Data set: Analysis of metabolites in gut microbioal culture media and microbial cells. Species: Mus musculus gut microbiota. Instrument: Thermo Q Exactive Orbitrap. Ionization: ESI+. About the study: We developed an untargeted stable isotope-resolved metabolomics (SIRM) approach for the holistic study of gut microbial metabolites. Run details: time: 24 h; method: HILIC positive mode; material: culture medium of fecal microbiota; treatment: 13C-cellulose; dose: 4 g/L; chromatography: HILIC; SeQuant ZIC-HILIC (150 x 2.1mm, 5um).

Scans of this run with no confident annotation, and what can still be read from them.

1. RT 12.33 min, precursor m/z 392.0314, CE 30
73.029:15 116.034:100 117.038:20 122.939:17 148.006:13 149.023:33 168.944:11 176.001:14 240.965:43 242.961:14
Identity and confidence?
Low-mass fragments fit 116.034 C4H6NO3+, 73.029 C3H5O2+.

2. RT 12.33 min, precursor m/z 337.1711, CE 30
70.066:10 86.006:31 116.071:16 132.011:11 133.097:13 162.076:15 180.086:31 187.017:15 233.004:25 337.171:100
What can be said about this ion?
Low-mass fragments fit 133.097 C5H13N2O2+, 116.071 C5H10NO2+, 70.066 C4H8N+. Commonly read as 70.066 (proline immonium), though other structures fit.

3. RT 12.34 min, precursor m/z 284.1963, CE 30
70.029:20[C3H4NO+] 70.066:6[C4H8N+] 72.081:10[C4H10N+] 84.081:7[C5H10N+] 89.108:6[C4H13N2+] 116.034:100[C4H6NO3+] 117.038:14 209.128:10[C11H17N2O2+ (loss of C3H9NO)] 212.095:11 268.176:14
Best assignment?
Ion formula probably C14H26N3O3+. The call may need more than this one scan. (p = 0.77)

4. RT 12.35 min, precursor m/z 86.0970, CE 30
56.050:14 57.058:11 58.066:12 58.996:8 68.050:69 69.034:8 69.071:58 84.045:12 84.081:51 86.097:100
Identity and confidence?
Likely formula C5H11N ([M+H]+, ion C5H12N+).

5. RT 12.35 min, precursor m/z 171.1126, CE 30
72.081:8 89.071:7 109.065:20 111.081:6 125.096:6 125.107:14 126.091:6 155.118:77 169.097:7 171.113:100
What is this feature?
The ion is C8H15N2O2+.

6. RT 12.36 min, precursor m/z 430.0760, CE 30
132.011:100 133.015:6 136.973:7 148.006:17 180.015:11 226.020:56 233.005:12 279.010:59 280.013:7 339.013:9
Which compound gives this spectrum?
Candidate ion formulas, none certain: C12H20N3O12S+ (96% of fragment height).

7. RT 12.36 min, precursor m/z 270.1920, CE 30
74.007:6 120.012:7 129.996:5 162.952:10 183.149:5[C10H19N2O+ (loss of C2H5N3O)] 211.144:76[C11H19N2O2+ (loss of CH5N3)] 212.147:8 253.154:18 253.166:13[C12H21N4O2+ (loss of NH3)] 270.192:100[precursor]
Best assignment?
Likely formula C12H23N5O2 ([M+H]+, ion C12H24N5O2+). (p = 0.86).
Structure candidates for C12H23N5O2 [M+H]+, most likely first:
cyclo(L-Leu-Arg), CC(C)CC1NC(=O)C(CCCNC(=N)N)NC1=O: 0.52
CCC(C)C1NC(=O)C(CCCNC(=N)N)NC1=O (in silico): 0.03
other: 0.45

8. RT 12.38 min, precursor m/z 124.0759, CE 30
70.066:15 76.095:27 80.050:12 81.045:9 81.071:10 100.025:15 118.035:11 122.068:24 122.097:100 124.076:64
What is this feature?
Ion formula probably C7H10NO+. The call may need more than this one scan.

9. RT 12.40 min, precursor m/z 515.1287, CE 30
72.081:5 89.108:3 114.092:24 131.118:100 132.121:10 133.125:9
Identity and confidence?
Low-mass fragments fit 72.081 C4H10N+. Candidate ion formulas, none certain: C24H23N2O11+ (70% of fragment height).

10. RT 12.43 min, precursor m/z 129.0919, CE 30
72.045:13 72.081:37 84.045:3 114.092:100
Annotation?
Low-mass fragments fit 72.081 C4H10N+, 72.045 C3H6NO+.

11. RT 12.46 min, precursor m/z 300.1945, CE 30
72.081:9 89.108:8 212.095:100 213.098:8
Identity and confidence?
Low-mass fragments fit 89.108 C4H13N2+, 72.081 C4H10N+.

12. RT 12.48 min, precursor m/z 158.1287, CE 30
53.039:38[C4H5+] 70.066:26[C4H8N+ (loss of C3H8N2O)] 72.081:73[C4H10N+ (loss of C3H6N2O)] 89.108:48[C4H13N2+ (loss of C3H3NO)] 95.050:52 98.097:37[C6H12N+ (loss of CH4N2O)] 105.045:36 114.092:100[C6H12NO+ (loss of CH4N2)] 141.000:79 158.129:37[precursor]
Which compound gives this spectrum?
Ion formula probably C7H16N3O+. (p = 0.65) The spectrum may be mixed.

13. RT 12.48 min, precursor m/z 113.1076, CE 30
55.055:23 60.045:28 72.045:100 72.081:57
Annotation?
The ion is C6H13N2+. Much of the strong signal is not assigned to this ion.

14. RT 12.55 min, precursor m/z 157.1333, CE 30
53.039:43[C4H5+] 72.081:64[C4H10N+ (loss of C4H7NO)] 85.077:22[C4H9N2+ (loss of C4H8O)] 89.108:41[C4H13N2+ (loss of C4H4O)] 95.050:51 98.097:43[C6H12N+ (loss of C2H5NO)] 105.045:36 114.092:100[C6H12NO+ (loss of C2H5N)] 141.000:88 157.133:54[precursor]
Identity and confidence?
Likely formula C8H16N2O ([M+H]+, ion C8H17N2O+). (p = 0.75)

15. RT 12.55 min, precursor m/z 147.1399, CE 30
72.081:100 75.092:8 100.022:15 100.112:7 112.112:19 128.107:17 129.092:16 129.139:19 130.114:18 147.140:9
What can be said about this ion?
Ion formula probably C7H17N2O+. The selected precursor is its M+2 isotope peak. (p = 0.59)
